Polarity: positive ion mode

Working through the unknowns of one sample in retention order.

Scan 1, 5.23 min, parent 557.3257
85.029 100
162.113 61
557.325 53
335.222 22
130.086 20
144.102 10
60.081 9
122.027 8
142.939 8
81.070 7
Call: Small ions: 162.113 C7H16NO3+, 144.102 C7H14NO2+, 85.029 C4H5O2+, 81.070 C6H9+, 60.081 C3H10N+. Often a marker: 85.029 (the acylcarnitine marker); isomers are possible. Candidate ion formulas, none certain: C28H49N2O7S+ (score 0.11, explains 82%).

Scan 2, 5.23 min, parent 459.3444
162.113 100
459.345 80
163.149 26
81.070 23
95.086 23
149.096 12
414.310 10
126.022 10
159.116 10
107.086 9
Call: Ion formula probably C29H47O4+. A better scan would help confirm this.

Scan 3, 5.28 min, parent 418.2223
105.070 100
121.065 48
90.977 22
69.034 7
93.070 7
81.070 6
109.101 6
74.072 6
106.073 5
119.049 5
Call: Ion formula probably C23H32NO6+.
Chance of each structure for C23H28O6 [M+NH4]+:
Cc1ccc(C2OC(C(O)CO)C3OC(c4ccc(C)cc4)OC(C)C3O2)cc1 (in silico): 0.08
Cc1ccc(C2COC3COC(c4ccc(C)cc4)OC3C(C(O)CO)O2)cc1: 0.04
Cc1ccc(C2OC3COC(c4ccc(C)c(C)c4)OC3C(C(O)CO)O2)cc1: 0.04
none of these: 0.84
Fragment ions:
121.065 C8H9O+
119.049 C8H7O+
109.101 C8H13+
105.070 C8H9+
93.070 C7H9+
81.070 C6H9+
69.034 C4H5O+

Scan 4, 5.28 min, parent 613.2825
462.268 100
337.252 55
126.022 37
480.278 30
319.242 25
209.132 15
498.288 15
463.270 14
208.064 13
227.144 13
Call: Ion formula C26H49N2O10S2+; adduct and structure open. Likely class: Steroids and steroid derivatives.
Fragment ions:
227.144 C16H19O+
208.064 C7H14NO4S+
126.022 C2H8NO3S+

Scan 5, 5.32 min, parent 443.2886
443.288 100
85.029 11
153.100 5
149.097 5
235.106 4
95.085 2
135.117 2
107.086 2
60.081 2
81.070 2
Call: Ion formula probably C24H40N2NaO4+. This ion alone may not settle the call.
Fragment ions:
443.288 C24H40N2NaO4+ precursor
235.106 C10H16N2NaO3+
153.100 C6H14N2NaO+
149.097 C10H13O+
135.117 C10H15+
107.086 C8H11+
95.085 C7H11+
85.029 C4H5O2+
81.070 C6H9+
60.081 C3H10N+

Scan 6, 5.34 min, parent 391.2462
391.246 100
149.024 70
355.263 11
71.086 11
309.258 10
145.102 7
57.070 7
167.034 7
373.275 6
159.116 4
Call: Ion C21H36NaO5+, likely [M+Na]+ of C21H36O5; structure open.
Fragment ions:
391.246 C21H36NaO5+ precursor
167.034 C8H7O4+
159.116 C12H15+
149.024 C8H5O3+
145.102 C11H13+
71.086 C5H11+
57.070 C4H9+

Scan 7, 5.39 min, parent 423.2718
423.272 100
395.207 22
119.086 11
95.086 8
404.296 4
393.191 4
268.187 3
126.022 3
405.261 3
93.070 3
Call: Ion formula probably C22H40NaO6+.
Fragment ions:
423.272 C22H40NaO6+ precursor
405.261 C22H38NaO5+ (H2O lost)
119.086 C9H11+
95.086 C7H11+
93.070 C7H9+

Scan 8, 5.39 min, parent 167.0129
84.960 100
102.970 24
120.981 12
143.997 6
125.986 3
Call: Reads as inorganic or metal-containing ion.
